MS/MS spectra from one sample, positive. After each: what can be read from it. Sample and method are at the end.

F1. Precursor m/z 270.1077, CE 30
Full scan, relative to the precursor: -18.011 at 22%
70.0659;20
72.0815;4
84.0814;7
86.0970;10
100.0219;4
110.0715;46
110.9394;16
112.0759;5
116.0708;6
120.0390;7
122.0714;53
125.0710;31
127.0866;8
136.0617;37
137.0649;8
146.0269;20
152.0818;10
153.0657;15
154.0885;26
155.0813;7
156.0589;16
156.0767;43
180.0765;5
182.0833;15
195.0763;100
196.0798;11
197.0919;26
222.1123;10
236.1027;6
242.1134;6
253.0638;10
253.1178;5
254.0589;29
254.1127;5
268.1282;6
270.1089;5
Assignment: Precursor loses C2H5NO2 to 195.0763. Ranked ion formulas (unconfirmed): C11H16N3O5+, score 0.79. If right, neutral C11H15N3O5, [M+H]+. Assuming C11H16N3O5+: fragments: 242.1134 C10H16N3O4+, 197.0919 C9H13N2O3+, 195.0763 C9H11N2O3+, 180.0765 C8H10N3O2+, 156.0767 C6H10N3O2+, 155.0813 C7H11N2O2+, 153.0657 C7H9N2O2+, 152.0818 C7H10N3O+, 127.0866 C6H11N2O+, 125.0710 C6H9N2O+, 122.0714 C6H8N3+, 116.0708 C5H10NO2+, 110.0715 C5H8N3+, 86.0970 C5H12N+, 84.0814 C5H10N+, 72.0815 C4H10N+, 70.0659 C4H8N+. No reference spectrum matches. Retention time: 4.4 min.

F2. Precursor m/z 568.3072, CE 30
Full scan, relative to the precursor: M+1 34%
70.0659;49 C4H8N+
72.0815;13 C4H10N+
84.0449;3
84.0813;6 C5H10N+
86.0970;50 C5H12N+
87.1002;3
89.1079;8 C4H13N2+
101.0713;5 C4H9N2O+
110.0716;10 C5H8N3+
116.0708;18 C5H10NO2+
129.1024;11 C6H13N2O+
132.1019;19 C6H14NO2+
156.0768;3
166.0862;3
198.0875;5 C8H12N3O3+
208.0714;3
209.1030;20
212.0947;3
213.1231;100 C10H17N2O3+
214.1268;12
225.0981;15
226.0821;12 C9H12N3O4+
226.1182;8 C10H16N3O3+
230.1133;4 C9H16N3O4+
231.1127;3
243.1085;43
244.1116;3
252.1086;3
283.1034;7 C11H15N4O5+
307.1760;4
311.1714;5
321.1916;4
338.1818;7
340.1252;10 C13H18N5O6+
340.1609;5 C14H22N5O5+
356.1919;11 C15H26N5O5+
Assignment: [M+H]+ of C25H41N7O8; a weak lead is CCC(C)C(NC(=O)C(CC(N)=O)NC(=O)C(N)CCC(N)=O)C(=O)N1CCCC1C(=O)N1CCCC1C(=O)O or something close to it. Class: Polypeptides. Confidence 0.52. Retention time: 4.4 min.
Ranked candidates for C25H41N7O8 [M+H]+: 0.32 CCC(C)C(NC(=O)C(CC(N)=O)NC(=O)C(N)CCC(N)=O)C(=O)N1CCCC1C(=O)N1CCCC1C(=O)O; 0.04 CC(C)CC(NC(=O)C(CC(N)=O)NC(=O)C(N)CCC(N)=O)C(=O)N1CCCC1C(=O)N1CCCC1C(=O)O (in silico); 0.64 none of these

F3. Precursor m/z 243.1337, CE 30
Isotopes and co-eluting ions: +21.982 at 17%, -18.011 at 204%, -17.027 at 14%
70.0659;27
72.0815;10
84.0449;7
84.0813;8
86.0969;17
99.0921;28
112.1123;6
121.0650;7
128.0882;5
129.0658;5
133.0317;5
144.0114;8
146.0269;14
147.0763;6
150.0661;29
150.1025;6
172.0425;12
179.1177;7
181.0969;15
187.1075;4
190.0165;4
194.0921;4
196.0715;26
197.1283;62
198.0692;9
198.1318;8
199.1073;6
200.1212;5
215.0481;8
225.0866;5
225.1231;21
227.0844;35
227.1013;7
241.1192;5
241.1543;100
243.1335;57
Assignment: Likely formula C11H18N2O4 ([M+H]+, ion C11H19N2O4+). Retention time: 4.4 min.

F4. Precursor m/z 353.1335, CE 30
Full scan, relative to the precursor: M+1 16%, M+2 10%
69.0342;3
70.0659;14 C4H8N+
71.0499;4 C4H7O+
72.0815;8 C4H10N+
81.0341;13 C5H5O+
84.0814;5 C5H10N+
86.0970;8 C5H12N+
99.0444;7 C5H7O2+
105.0701;3
110.0715;14
116.0707;3
117.0547;4
132.1019;8 C6H14NO2+
136.0617;5 C4H10NO4+
147.0916;14 C9H11N2+
153.0654;3
156.0766;14
159.0914;8 C10H11N2+ (loss of C6H10O7)
160.0427;6
173.1074;7 C11H13N2+ (loss of C5H8O7)
175.0865;100 C10H11N2O+ (loss of C6H10O6)
176.0897;10
181.0970;3
185.1072;3
189.1021;10 C11H13N2O+ (loss of C5H8O6)
217.0971;7 C12H13N2O2+ (loss of C4H8O5)
219.0762;8 C11H11N2O3+ (loss of C5H10O4)
245.1279;3
247.1439;4
263.1380;4
273.1232;4 C15H17N2O3+ (loss of CH4O4)
291.1335;39 C15H19N2O4+ (loss of CH2O3)
292.1365;8
309.1440;49 C15H21N2O5+ (loss of CO2)
310.1476;13
335.1231;13 C16H19N2O6+ (loss of H2O)
Assignment: Likely formula C16H20N2O7 ([M+H]+, ion C16H21N2O7+). Confidence 0.86. Retention time: 4.4 min.
Ranked candidates for C16H20N2O7 [M+H]+: 0.50 Cc1cc2nc(C(=O)O)c(=O)n(CC(O)C(O)C(O)CO)c2cc1C; 0.50 none of these

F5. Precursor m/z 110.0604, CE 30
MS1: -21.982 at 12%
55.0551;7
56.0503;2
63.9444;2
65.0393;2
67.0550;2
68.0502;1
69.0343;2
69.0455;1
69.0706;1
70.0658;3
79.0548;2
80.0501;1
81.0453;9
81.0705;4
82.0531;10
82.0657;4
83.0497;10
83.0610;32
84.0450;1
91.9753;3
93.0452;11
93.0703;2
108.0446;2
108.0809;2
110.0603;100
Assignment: Composition C6H8NO+; not identified further. Another ion of the same compound would help confirm this. Retention time: 4.4 min.

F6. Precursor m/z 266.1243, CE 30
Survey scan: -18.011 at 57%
70.0659;6 C4H8N+ (loss of C7H8N4O3)
72.0815;4
84.0450;3
84.0813;7 C5H10N+ (loss of C6H6N4O3)
86.0970;4
102.0375;3
110.0715;36 C5H8N3+ (loss of C6H8N2O3)
111.0443;7 C6H7O2+ (loss of C5H9N5O)
116.0708;4
118.0322;13
120.0480;11
120.0809;3
128.0709;4
132.1019;5
134.0270;6
134.0634;4
136.0617;100 C5H6N5+ (loss of C6H10O3)
148.0228;3
148.0426;8
156.0770;4 C6H10N3O2+ (loss of C5H6N2O)
166.0612;3
174.1026;3
176.0817;11 C9H10N3O+ (loss of C2H6N2O2)
180.0766;4
185.0558;3
202.1226;3
203.0920;4
204.0765;5 C10H10N3O2+ (loss of CH6N2O)
220.1188;10 C10H14N5O+ (loss of CH2O2)
221.1030;52 C10H13N4O2+ (loss of CH3NO)
222.1133;16
248.1141;11 C11H14N5O2+ (loss of H2O)
249.0979;92 C11H13N4O3+ (loss of NH3)
249.1219;4
250.1012;8
266.1254;9 precursor
Assignment: Likely formula C11H15N5O3 ([M+H]+, ion C11H16N5O3+). Confidence 0.82. Retention time: 4.4 min.
Ranked candidates for C11H15N5O3 [M+H]+: 0.20 NC(=O)C(Cc1cnc[nH]1)NC(=O)C1CCC(=O)N1; 0.03 NC(=O)CCC1NC(=O)C(Cc2cnc[nH]2)NC1=O (in silico); 0.77 none of these

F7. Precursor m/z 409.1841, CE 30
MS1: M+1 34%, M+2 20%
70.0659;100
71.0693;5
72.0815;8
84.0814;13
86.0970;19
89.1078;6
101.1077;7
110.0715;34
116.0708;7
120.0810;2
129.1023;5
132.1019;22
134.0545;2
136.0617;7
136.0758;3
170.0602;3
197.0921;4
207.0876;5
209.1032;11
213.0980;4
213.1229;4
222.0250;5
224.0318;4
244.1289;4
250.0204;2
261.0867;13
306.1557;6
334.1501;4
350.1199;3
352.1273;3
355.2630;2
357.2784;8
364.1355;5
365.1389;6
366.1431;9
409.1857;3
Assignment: By mass alone: 116.0708 C5H10NO2+, 101.1077 C5H13N2+, 89.1078 C4H13N2+, 86.0970 C5H12N+, 84.0814 C5H10N+, 72.0815 C4H10N+, 70.0659 C4H8N+. Possible markers: 86.0970 (leucine or isoleucine immonium), 70.0659 (proline immonium). No formula scored well. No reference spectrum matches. Retention time: 4.4 min.

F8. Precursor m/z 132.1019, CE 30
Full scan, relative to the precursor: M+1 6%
69.0706;2
86.0970;100 C5H12N+ (loss of CH2O2)
87.1003;6
132.1019;4 precursor
Assignment: Likely formula C6H13NO2 ([M+H]+, ion C6H14NO2+). Confidence 0.83. Retention time: 4.4 min.
Ranked candidates for C6H13NO2 [M+H]+: 0.35 Leucine, CC(C)CC(N)C(=O)O; 0.05 Isoleucine, CCC(C)C(N)C(=O)O; 0.60 none of these

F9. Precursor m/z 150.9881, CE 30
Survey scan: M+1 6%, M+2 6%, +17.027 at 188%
56.0504;8
61.0115;2
63.9443;1
69.0342;2
73.0291;1
78.9677;100 CH3S2+ (loss of C3H4O2)
79.0548;2
79.9672;1
79.9710;2
80.9634;2
87.0445;5 C4H7O2+ (loss of S2)
102.0553;3
103.0545;7
103.0853;2
104.0442;6
104.0531;13
105.1291;1
106.1325;8
107.0494;6
131.0434;2
131.0491;1
133.0317;14
Assignment: Tentative composition C4H7O2S2+. Confidence 0.64. Retention time: 4.5 min.

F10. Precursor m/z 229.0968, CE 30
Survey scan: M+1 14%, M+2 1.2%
70.0658;1
116.0707;1
130.0651;2 C9H8N+ (loss of C4H5NO2)
141.1019;1
144.0806;1
146.0598;2 C9H8NO+ (loss of C4H5NO)
158.0963;10 C11H12N+ (loss of C2HNO2)
159.0915;1
168.0806;1
169.0970;1
181.0970;1
183.0915;41 C12H11N2+ (loss of CH2O2)
184.0428;1
184.0949;6
184.1068;1
188.0704;7 C11H10NO2+ (loss of C2H3N)
189.0734;1
201.1025;1
211.0866;1
214.0859;3
227.1135;1
229.0968;100 precursor
Assignment: [M+H]+ of C13H12N2O2; best candidate, uncertain: CC1=NC(C(=O)O)Cc2c1[nH]c1ccccc21. Confidence 0.56. Retention time: 4.5 min.
Ranked candidates for C13H12N2O2 [M+H]+: 0.56 CC1=NC(C(=O)O)Cc2c1[nH]c1ccccc21; 0.44 none of these

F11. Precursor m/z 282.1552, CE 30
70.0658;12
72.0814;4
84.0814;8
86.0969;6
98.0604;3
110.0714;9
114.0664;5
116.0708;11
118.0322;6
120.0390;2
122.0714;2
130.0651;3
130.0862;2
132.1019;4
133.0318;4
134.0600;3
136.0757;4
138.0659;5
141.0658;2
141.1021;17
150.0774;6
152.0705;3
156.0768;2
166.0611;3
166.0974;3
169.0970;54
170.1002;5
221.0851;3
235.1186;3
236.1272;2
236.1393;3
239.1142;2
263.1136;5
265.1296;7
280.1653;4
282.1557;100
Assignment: Precursor loses NH3 to 265.1296. Ranked ion formulas (unconfirmed): C12H20N5O3+, score 0.79. If right, neutral C12H19N5O3, [M+H]+. Assuming C12H20N5O3+: fragment formulas: 265.1296 C12H17N4O3+, 235.1186 C11H15N4O2+, 169.0970 C8H13N2O2+, 166.0974 C8H12N3O+, 166.0611 C7H8N3O2+, 152.0705 C8H10NO2+, 150.0774 C6H8N5+, 141.1021 C7H13N2O+, 141.0658 C6H9N2O2+, 138.0659 C6H8N3O+, 136.0757 C8H10NO+, 134.0600 C8H8NO+, 132.1019 C6H14NO2+, 130.0862 C6H12NO2+, 130.0651 C9H8N+, 116.0708 C5H10NO2+, 114.0664 C4H8N3O+, 110.0714 C5H8N3+, 98.0604 C5H8NO+, 86.0969 C5H12N+, 84.0814 C5H10N+, 72.0814 C4H10N+, 70.0658 C4H8N+. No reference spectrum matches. Retention time: 4.5 min.

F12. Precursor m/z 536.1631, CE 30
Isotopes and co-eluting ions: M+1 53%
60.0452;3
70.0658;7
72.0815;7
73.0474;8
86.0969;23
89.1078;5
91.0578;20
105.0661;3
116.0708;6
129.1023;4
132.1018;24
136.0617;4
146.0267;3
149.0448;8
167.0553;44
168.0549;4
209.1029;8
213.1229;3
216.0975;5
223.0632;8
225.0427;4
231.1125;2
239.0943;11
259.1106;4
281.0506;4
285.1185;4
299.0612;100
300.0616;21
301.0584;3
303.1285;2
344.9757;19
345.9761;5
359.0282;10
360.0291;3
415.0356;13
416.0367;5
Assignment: Likely siloxane background ion. Confidence 0.95. Retention time: 4.5 min.

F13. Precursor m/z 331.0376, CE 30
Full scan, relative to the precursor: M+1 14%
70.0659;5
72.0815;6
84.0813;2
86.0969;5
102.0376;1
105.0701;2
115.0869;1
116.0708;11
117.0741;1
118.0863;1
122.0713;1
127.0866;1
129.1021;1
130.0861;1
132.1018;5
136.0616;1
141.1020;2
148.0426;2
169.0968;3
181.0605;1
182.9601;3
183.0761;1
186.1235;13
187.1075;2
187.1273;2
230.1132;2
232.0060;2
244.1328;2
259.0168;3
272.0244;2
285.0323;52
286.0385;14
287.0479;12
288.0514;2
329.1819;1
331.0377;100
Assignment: Precursor loses CO2 to 287.0479, CH2O2 to 285.0323. By mass alone: 116.0708 C5H10NO2+, 86.0969 C5H12N+, 72.0815 C4H10N+, 70.0659 C4H8N+. No formula scored well. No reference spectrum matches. Retention time: 4.5 min.

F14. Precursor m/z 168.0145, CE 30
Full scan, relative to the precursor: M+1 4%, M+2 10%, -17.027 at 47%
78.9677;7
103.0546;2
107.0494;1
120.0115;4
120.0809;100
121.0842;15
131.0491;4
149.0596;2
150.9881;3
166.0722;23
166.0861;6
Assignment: Tentative composition C4H10NO2S2+. This spectrum alone may not be enough to confirm it. Much of the strong signal is not assigned to this ion. Retention time: 4.5 min.

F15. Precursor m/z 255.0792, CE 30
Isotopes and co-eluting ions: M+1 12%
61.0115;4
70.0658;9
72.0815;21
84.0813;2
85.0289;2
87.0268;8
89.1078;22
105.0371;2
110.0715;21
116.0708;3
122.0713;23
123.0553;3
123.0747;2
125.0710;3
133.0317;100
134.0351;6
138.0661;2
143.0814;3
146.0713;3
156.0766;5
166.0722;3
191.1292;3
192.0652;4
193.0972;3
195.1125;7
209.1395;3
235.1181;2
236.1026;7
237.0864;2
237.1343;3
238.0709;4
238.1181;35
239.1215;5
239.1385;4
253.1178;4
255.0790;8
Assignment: By mass alone: 72.0815 C4H10N+, 70.0658 C4H8N+. No formula scored well. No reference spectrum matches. Retention time: 4.6 min.

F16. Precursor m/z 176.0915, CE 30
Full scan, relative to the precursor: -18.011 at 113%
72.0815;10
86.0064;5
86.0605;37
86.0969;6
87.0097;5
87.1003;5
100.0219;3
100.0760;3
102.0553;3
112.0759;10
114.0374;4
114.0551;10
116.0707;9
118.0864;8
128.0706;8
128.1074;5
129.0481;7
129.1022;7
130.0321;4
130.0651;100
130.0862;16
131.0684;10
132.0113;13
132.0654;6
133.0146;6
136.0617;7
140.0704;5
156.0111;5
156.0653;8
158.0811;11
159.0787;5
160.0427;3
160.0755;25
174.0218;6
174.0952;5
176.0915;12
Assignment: Likely formula C7H13NO4 ([M+H]+, ion C7H14NO4+). Much of the strong signal is not assigned to this ion. Retention time: 4.6 min.

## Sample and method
Sample origin: Mus musculus gut microbiota
Instrument: Thermo Q Exactive Orbitrap
Dose: 4 g/L
Material: culture medium of fecal microbiota
Method: HILIC positive mode
Time: 24 h
Treatment: 13C-cellulose
Sample metadata: matrix: Media
Study: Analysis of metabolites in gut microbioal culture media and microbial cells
